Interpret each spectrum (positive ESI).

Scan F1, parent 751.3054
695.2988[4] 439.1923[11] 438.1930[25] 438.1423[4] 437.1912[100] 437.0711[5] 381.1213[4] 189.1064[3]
Tentative formulas, best first: C40H51N2O8S2+ (score 0.31, explains 93%). RT = 5.2 min

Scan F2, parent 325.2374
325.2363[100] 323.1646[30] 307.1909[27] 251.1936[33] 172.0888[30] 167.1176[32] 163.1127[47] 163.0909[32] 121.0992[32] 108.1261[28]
Best ion formula, uncertain: C19H33O4+. This spectrum alone may not be enough to confirm it. Much of the strong signal is not assigned to this ion. RT = 5.3 min

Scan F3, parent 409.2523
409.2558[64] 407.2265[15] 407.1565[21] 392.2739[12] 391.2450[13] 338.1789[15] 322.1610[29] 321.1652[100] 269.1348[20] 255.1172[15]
Mass differences fit H2O to 391.2450. RT = 5.6 min

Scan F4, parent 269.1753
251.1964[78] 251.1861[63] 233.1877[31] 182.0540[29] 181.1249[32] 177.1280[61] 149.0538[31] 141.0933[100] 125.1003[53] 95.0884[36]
No annotation. RT = 5.7 min

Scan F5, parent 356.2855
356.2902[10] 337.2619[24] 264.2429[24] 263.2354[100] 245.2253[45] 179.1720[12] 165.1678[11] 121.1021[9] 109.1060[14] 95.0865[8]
Low-mass fragments fit 121.1021 C9H13+, 95.0865 C7H11+. Tentative formulas, best first: C19H38N3O3+ (score 0.48, explains 64%). RT = 5.8 min

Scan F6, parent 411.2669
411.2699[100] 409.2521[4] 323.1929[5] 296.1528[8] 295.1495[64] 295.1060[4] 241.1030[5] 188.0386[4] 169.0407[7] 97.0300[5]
Low-mass fragments fit 97.0300 C5H5O2+. Tentative formulas, best first: C22H39N2O3S+ (score 0.10, explains 80%). RT = 5.9 min

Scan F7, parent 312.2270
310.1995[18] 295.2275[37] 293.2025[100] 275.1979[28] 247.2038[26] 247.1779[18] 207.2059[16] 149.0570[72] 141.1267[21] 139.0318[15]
Best ion formula, uncertain: C14H35NO4P+. This spectrum alone may not be enough to confirm it. Much of the strong signal is not assigned to this ion. RT = 5.9 min

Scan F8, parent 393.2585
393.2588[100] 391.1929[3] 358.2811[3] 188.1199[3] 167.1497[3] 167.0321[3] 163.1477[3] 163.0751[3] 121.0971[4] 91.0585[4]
The ion is C21H38NaO5+. Another ion of the same compound would help confirm this. RT = 6.0 min

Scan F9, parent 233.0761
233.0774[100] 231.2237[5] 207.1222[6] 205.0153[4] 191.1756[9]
Best ion formula, uncertain: C11H14NaO4+. Another ion of the same compound would help confirm this. RT = 6.9 min

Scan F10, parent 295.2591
263.2395[65](C18H31O+ (loss of CH4O)) 255.2292[100](C16H31O2+ (loss of C3H4)) 237.2210[79](C16H29O+ (loss of C3H6O)) 219.2172[62] 199.1710[42](C12H23O2+ (loss of C7H12)) 179.1441[43](C12H19O+) 167.1489[32] 149.1310[41](C11H17+) 129.0860[38] 95.0876[42]
Best ion formula, uncertain: C19H35O2+. This scan alone may not settle the call. RT = 7.1 min

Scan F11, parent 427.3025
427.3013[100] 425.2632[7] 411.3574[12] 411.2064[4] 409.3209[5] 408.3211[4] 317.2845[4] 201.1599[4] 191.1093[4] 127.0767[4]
Not annotated. RT = 7.3 min

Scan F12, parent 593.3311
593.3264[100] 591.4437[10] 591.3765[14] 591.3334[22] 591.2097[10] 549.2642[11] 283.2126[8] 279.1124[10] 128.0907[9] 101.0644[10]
No annotation. RT = 7.9 min

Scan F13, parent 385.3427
385.3468[100](C27H45O+ precursor) 383.3308[24] 367.3328[62](C27H43+ (loss of H2O)) 325.2979[7] 227.1786[7](C17H23+) 191.1430[7](C13H19O+) 173.1296[11] 161.1337[25](C12H17+) 159.1169[14](C12H15+) 109.1034[9]
Best ion formula, uncertain: C27H45O+. RT = 7.9 min

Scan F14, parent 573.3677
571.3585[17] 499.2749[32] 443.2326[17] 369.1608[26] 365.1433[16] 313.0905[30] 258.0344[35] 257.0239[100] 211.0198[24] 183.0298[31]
Best ion formula, uncertain: C30H53O10+. This scan alone may not settle the call. RT = 8.0 min

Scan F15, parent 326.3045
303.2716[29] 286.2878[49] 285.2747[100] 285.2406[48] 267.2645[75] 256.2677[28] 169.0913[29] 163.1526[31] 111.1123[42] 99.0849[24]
Best ion formula, uncertain: C20H40NO2+. RT = 8.2 min

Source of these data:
Source given for the study: environmental samples
Mass spectrometer: maXis
Setting: temperate forest facility
Method: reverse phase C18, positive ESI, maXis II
Treatment: cadaver decomposition
Material: soil swab near human cadaver
Data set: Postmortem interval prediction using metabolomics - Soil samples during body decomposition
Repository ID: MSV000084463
